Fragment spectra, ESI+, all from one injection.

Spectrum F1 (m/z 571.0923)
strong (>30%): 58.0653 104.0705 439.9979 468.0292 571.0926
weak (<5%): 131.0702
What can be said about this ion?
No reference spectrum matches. No confident formula. Low-mass fragments fit 104.0705 C4H10NO2+, 58.0653 C3H8N+. RT = 17.9 min

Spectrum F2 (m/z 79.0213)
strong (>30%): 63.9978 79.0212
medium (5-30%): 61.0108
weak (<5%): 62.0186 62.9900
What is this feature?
Best structure, with high confidence: Dimethyl sulfoxide, C[S+](C)[O-] (C2H6OS, [M+H]+). RT = 17.8 min.
Annotated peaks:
61.0108 = C2H5S+ loss of H2O
79.0212 = C2H7OS+ precursor
Chance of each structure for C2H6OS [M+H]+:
90% Dimethyl sulfoxide, C[S+](C)[O-]
10% something else

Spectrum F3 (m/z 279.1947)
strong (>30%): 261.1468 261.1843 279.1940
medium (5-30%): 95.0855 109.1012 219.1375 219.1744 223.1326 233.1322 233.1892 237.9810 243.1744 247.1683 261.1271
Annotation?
C17H27O3+; most likely C17H26O3 as [M+H]+. No structure assigned. RT = 17.7 min.
Annotated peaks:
95.0855 = C7H11+
109.1012 = C8H13+
219.1375 = C14H19O2+ loss of C3H8O
219.1744 = C15H23O+ loss of C2H4O2
223.1326 = C13H19O3+ loss of C4H8
233.1892 = C16H25O+ loss of CH2O2
243.1744 = C17H23O+ loss of 2 H2O
247.1683 = C16H23O2+ loss of CH4O
261.1843 = C17H25O2+ loss of H2O
279.1940 = C17H27O3+ precursor

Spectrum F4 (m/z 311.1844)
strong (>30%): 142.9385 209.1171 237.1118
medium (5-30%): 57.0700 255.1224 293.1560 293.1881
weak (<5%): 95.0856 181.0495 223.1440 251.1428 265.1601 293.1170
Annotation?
C17H27O5+; most likely C17H26O5 as [M+H]+. No structure assigned. A better scan would help confirm this. RT = 17.6 min.
Annotated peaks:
57.0700 = C4H9+
181.0495 = C9H9O4+
209.1171 = C12H17O3+
237.1118 = C13H17O4+ loss of C4H10O
255.1224 = C13H19O5+ loss of C4H8

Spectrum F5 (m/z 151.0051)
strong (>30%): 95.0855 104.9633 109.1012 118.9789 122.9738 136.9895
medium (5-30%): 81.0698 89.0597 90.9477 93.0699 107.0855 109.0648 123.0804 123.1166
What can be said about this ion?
Likely inorganic or metal-containing ion. RT = 17.6 min

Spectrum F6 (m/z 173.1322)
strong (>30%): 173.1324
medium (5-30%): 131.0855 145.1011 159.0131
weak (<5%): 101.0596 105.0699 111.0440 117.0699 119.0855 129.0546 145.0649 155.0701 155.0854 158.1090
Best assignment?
Tentative composition C13H17+. RT = 17.6 min.
Annotated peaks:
105.0699 = C8H9+ loss of C5H8
117.0699 = C9H9+ loss of C4H8
119.0855 = C9H11+ loss of C4H6
131.0855 = C10H11+ loss of C3H6
145.1011 = C11H13+ loss of C2H4
158.1090 = C12H14+•
173.1324 = C13H17+ precursor
Chance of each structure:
9% 1,1,6-Trimethyl-1,2-dihydronaphthalene, Cc1ccc2c(c1)C=CCC2(C)C as [M+H]+
4% 4,6,7-trimethyl-1,2,3,4-tetrahydronaphthalen-1-ol, Cc1cc2c(cc1C)C(O)CCC2C as [M+H-H2O]+
87% something else

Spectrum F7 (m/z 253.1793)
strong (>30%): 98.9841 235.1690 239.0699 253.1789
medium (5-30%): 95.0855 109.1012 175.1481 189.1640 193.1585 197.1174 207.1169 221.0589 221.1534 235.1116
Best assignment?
Composition C15H25O3+; not identified further. A better scan would help confirm this. RT = 17.6 min

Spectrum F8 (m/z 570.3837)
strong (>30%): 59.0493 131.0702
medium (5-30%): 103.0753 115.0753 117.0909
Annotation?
Tentative composition C27H56NO11+. RT = 17.7 min.
Annotated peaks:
59.0493 = C3H7O+
103.0753 = C5H11O2+
115.0753 = C6H11O2+
117.0909 = C6H13O2+
131.0702 = C6H11O3+

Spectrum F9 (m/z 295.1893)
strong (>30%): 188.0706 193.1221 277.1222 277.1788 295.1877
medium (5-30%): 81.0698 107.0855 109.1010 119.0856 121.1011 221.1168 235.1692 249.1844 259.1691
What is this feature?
Tentative composition C17H27O4+. RT = 17.6 min.
Annotated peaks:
81.0698 = C6H9+
107.0855 = C8H11+
109.1010 = C8H13+
119.0856 = C9H11+
121.1011 = C9H13+
193.1221 = C12H17O2+
221.1168 = C13H17O3+ loss of C4H10O
235.1692 = C15H23O2+ loss of C2H4O2
249.1844 = C16H25O2+ loss of CH2O2
259.1691 = C17H23O2+ loss of 2 H2O
277.1788 = C17H25O3+ loss of H2O
295.1877 = C17H27O4+ precursor

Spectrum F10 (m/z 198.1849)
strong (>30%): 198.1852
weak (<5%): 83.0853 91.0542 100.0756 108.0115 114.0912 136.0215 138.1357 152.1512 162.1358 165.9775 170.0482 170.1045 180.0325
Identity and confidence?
C12H24NO+; most likely C12H23NO as [M+H]+. No structure assigned. RT = 17.7 min

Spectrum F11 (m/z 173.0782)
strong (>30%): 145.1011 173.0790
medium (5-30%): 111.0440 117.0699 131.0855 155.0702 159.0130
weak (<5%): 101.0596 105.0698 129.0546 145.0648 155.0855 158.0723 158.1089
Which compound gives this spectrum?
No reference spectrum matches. No confident formula. RT = 17.7 min

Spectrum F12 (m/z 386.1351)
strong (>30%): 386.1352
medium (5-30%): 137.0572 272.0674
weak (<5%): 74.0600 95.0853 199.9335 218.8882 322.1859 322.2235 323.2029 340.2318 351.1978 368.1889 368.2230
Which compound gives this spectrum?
C22H21NNaO4+; most likely C22H21NO4 as [M+Na]+. No structure assigned. Another ion of the same compound would help confirm this. RT = 17.9 min.
Annotated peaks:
74.0600 = C3H8NO+
95.0853 = C7H11+
137.0572 = C6H10NaO2+
272.0674 = C16H11NNaO2+
386.1352 = C22H21NNaO4+ precursor

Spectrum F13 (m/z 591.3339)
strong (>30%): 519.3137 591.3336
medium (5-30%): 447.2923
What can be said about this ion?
C27H52NaO12+; most likely C27H52O12 as [M+Na]+. No structure assigned. Another ion of the same compound would help confirm this. RT = 17.9 min

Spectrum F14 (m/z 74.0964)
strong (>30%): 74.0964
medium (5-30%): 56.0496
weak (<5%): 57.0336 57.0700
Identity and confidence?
Tentative composition C4H12N+. RT = 17.8 min

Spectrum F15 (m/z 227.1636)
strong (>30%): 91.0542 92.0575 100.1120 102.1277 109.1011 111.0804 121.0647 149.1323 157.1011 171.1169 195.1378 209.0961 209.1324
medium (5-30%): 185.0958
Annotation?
C13H23O3+; most likely C13H22O3 as [M+H]+. No structure assigned. A better scan would help confirm this. RT = 17.8 min.
Annotated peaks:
91.0542 = C7H7+
109.1011 = C8H13+
111.0804 = C7H11O+
121.0647 = C8H9O+
149.1323 = C11H17+ loss of C2H6O3
157.1011 = C12H13+ loss of CH10O3
195.1378 = C12H19O2+ loss of CH4O
Chance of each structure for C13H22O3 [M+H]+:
10% Methyl dihydrojasmonate, CCCCCC1C(=O)CCC1CC(=O)OC
90% something else

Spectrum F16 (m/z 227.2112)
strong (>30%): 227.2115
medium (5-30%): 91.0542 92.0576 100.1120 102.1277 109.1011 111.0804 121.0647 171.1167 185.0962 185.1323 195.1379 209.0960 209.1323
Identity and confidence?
C13H27N2O+; most likely C13H26N2O as [M+H]+. No structure assigned. A better scan would help confirm this. RT = 17.8 min.
Annotated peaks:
91.0542 = C7H7+
100.1120 = C6H14N+
102.1277 = C6H16N+
109.1011 = C8H13+
111.0804 = C7H11O+
121.0647 = C8H9O+
227.2115 = C13H27N2O+ precursor
Chance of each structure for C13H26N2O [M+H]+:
8% 1-cyclohexyl-3-(3-methylpentan-2-yl)urea, CCC(C)C(C)NC(=O)NC1CCCCC1
5% 1-cyclohexyl-3-(3,3-dimethylbutan-2-yl)urea, CC(NC(=O)NC1CCCCC1)C(C)(C)C
87% something else

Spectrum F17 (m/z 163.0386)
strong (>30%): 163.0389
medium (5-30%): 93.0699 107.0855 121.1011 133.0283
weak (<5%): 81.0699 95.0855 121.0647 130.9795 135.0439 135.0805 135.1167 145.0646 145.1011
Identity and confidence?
Composition C9H7O3+; not identified further. RT = 17.7 min

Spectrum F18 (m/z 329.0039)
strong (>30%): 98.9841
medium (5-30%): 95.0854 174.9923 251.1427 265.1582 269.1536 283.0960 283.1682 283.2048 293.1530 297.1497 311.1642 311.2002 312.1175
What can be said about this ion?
C10H14KN2O4S2+; most likely C10H14N2O4S2 as [M+K]+. No structure assigned. Likely class: Benzene and substituted derivatives. A better scan would help confirm this. RT = 17.7 min.
Annotated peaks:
95.0854 = C7H11+
98.9841 = C2H4KO2+

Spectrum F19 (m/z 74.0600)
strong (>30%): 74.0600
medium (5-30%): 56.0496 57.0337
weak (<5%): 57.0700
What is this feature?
C3H8NO+; most likely C3H7NO as [M+H]+. No structure assigned. RT = 17.8 min.
Annotated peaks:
56.0496 = C3H6N+ loss of H2O
57.0337 = C3H5O+ loss of NH3
74.0600 = C3H8NO+ precursor
Chance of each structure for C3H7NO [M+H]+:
16% Aminoacetone, CC(=O)CN
84% something else

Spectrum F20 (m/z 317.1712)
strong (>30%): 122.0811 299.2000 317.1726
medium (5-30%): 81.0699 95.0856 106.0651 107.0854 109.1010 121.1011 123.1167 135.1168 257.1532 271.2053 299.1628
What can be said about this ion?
Tentative composition C17H26NaO4+. A better scan would help confirm this. RT = 17.8 min

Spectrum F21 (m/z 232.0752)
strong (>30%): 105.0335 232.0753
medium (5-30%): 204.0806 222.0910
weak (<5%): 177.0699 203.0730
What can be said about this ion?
Likely 2-Cyano-3,3-diphenylacrylic acid, N#CC(C(=O)O)=C(c1ccccc1)c1ccccc1 (C16H11NO2, [M+H-H2O]+). Likely class: Benzene and substituted derivatives. RT = 17.9 min.
Annotated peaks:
105.0335 = C7H5O+
177.0699 = C14H9+ loss of C2HNO
204.0806 = C15H10N+ loss of CO
232.0753 = C16H10NO+ precursor
Chance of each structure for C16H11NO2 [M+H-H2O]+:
80% 2-Cyano-3,3-diphenylacrylic acid, N#CC(C(=O)O)=C(c1ccccc1)c1ccccc1
20% something else

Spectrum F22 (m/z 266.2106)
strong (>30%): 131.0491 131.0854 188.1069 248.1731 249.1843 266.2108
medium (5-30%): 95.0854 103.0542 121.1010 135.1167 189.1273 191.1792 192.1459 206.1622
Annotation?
Tentative composition C16H28NO2+. RT = 17.7 min.
Annotated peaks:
95.0854 = C7H11+
103.0542 = C8H7+
121.1010 = C9H13+
131.0491 = C9H7O+
131.0854 = C10H11+
135.1167 = C10H15+
189.1273 = C13H17O+ loss of C3H11NO
191.1792 = C14H23+ loss of C2H5NO2
249.1843 = C16H25O2+ loss of NH3
266.2108 = C16H28NO2+ precursor

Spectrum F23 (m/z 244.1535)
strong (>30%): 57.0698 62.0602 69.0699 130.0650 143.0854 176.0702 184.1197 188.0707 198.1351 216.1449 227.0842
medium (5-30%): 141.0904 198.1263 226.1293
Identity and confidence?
Tentative composition C12H22NO4+. A better scan would help confirm this. RT = 17.9 min

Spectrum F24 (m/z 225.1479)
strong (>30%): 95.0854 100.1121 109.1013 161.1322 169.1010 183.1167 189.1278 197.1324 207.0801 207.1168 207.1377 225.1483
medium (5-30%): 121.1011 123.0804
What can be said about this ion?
C13H21O3+; most likely C13H20O3 as [M+H]+. No structure assigned. RT = 17.6 min.
Annotated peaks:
95.0854 = C7H11+
109.1013 = C8H13+
121.1011 = C9H13+
123.0804 = C8H11O+
161.1322 = C12H17+ loss of CH2O2 + H2O
189.1278 = C13H17O+ loss of 2 H2O
207.1377 = C13H19O2+ loss of H2O
225.1483 = C13H21O3+ precursor

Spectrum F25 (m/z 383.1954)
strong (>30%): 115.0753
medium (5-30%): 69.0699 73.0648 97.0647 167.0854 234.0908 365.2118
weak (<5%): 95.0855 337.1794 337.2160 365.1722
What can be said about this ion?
Tentative composition C22H27N2O4+. RT = 17.7 min.
Annotated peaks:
69.0699 = C5H9+
73.0648 = C4H9O+
95.0855 = C7H11+
97.0647 = C6H9O+
115.0753 = C6H11O2+
167.0854 = C13H11+
234.0908 = C16H12NO+
Chance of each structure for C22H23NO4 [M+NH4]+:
12% N#CC(C(=O)OCCCCCC(=O)O)C(c1ccccc1)c1ccccc1 (in silico)
88% something else

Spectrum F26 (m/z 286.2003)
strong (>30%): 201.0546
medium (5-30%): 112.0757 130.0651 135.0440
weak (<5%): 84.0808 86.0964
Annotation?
Tentative composition C15H28NO4+. Another ion of the same compound would help confirm this. Much of the strong signal is not assigned to this ion. RT = 17.8 min

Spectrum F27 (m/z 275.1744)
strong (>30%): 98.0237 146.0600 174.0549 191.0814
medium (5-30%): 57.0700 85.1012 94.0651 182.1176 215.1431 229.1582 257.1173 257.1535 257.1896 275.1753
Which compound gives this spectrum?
C16H23N2O2+; most likely C16H22N2O2 as [M+H]+. No structure assigned. RT = 17.7 min.
Annotated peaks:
57.0700 = C4H9+
85.1012 = C6H13+
94.0651 = C6H8N+
98.0237 = C4H4NO2+
146.0600 = C9H8NO+
174.0549 = C10H8NO2+
182.1176 = C10H16NO2+ loss of C6H7N
191.0814 = C10H11N2O2+ loss of C6H12
215.1431 = C15H19O+ loss of CH4N2O
275.1753 = C16H23N2O2+ precursor

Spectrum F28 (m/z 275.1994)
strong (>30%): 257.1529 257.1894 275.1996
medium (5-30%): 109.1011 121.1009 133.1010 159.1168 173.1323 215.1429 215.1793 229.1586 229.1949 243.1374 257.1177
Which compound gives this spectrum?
Composition C18H27O2+; not identified further. RT = 17.9 min.
Annotated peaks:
109.1011 = C8H13+
121.1009 = C9H13+
133.1010 = C10H13+
159.1168 = C12H15+
173.1323 = C13H17+
215.1429 = C15H19O+ loss of C3H8O
215.1793 = C16H23+ loss of C2H4O2
229.1586 = C16H21O+ loss of C2H6O
229.1949 = C17H25+ loss of CH2O2
257.1894 = C18H25O+ loss of H2O
275.1996 = C18H27O2+ precursor

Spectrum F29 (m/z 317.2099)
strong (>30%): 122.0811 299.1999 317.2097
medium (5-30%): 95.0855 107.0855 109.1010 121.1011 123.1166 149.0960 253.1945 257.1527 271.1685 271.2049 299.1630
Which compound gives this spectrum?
Tentative composition C20H29O3+. RT = 17.9 min.
Annotated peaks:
95.0855 = C7H11+
107.0855 = C8H11+
109.1010 = C8H13+
121.1011 = C9H13+
123.1166 = C9H15+
149.0960 = C10H13O+
253.1945 = C19H25+ loss of CH2O2 + H2O
257.1527 = C17H21O2+ loss of C3H8O
271.1685 = C18H23O2+ loss of C2H6O
271.2049 = C19H27O+ loss of CH2O2
299.1999 = C20H27O2+ loss of H2O
317.2097 = C20H29O3+ precursor
Chance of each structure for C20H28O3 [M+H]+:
22% CC(C)(O)c1ccc2c(c1)CCC1C(C)(C(=O)O)CCCC21C
12% 12-hydroxy-kaura-9(11),16-dien-18-oic acid, C=C1CC23CCC4C(C)(C(=O)O)CCCC4(C)C2=CC(O)C1C3
3% CC1(C(=O)O)CCCC2(C)C3=CCC4CC3(C=C4CO)CCC12
63% something else

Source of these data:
Mass spectrometer: Q Exactive HF
Setting: river, Luxembourg monitoring
Material: river surface water
Extract: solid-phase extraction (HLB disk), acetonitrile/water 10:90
Method: LC-HRMS Q Exactive HF, positive mode
Title: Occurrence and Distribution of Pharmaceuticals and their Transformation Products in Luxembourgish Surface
